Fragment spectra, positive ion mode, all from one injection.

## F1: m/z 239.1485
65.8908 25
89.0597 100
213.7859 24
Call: [M+H]+ of C10H22O6; best candidate, uncertain: pentaethylene glycol, OCCOCCOCCOCCOCCO. RT 882 s. Collision energy 50.
Annotated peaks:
89.0597 C4H9O2+
Structure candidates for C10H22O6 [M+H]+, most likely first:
0.52 pentaethylene glycol, OCCOCCOCCOCCOCCO
0.48 none of these

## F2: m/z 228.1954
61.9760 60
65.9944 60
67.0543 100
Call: The ion is C13H26NO2+. RT 882 s. Collision energy 50.

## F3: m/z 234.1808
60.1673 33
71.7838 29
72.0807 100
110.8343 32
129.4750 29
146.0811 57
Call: Tentative composition C10H24N3O3+. Class: Carboxylic acids and derivatives. RT 882 s. Collision energy 50.
Annotated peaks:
146.0811 C6H12NO3+
72.0807 C4H10N+

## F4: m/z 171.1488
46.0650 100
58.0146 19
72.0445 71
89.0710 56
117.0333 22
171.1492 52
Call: Ion C9H19N2O+, likely [M+H]+ of C9H18N2O; structure open. Class: Organic carbonic acids and derivatives. RT 882 s. Collision energy 50.
Annotated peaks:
171.1492 precursor
89.0710 C3H9N2O+
72.0445 C3H6NO+
46.0650 C2H8N+
Structure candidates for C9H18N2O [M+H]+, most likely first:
0.08 3-Cyclohexyl-1,1-dimethylurea, CN(C)C(=O)NC1CCCCC1
0.04 1-Cyclohexyl-3-ethylurea, CCNC(=O)NC1CCCCC1
0.88 none of these

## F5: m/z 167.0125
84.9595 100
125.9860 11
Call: Reads as calcium adduct ion (CaC5H7N2O2+). A better scan would help confirm this. RT 883 s. Collision energy 50.

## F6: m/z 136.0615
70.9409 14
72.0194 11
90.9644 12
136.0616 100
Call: Tentative composition C5H6N5+. RT 882 s. Collision energy 50.

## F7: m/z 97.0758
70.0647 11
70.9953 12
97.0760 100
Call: The ion is C5H9N2+. A better scan would help confirm this. RT 882 s. Collision energy 50.

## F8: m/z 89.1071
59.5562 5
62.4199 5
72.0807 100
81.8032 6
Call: Ion C4H13N2+, likely [M+H]+ of C4H12N2; structure open. Class: Organonitrogen compounds. A better scan would help confirm this. RT 883 s. Collision energy 50.
Annotated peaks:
72.0807 C4H10N+
Structure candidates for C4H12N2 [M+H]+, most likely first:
0.32 Putrescine, NCCCCN
0.04 1,1-Dimethylethylenediamine, CN(C)CCN
0.64 none of these

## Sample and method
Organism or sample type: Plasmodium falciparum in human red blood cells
Acquired on: Thermo Orbitrap Exploris 240
Strain: PfD7-GFP
Dose: 41 µM
Material: red blood cells
Time: 12 h
Health: infected
This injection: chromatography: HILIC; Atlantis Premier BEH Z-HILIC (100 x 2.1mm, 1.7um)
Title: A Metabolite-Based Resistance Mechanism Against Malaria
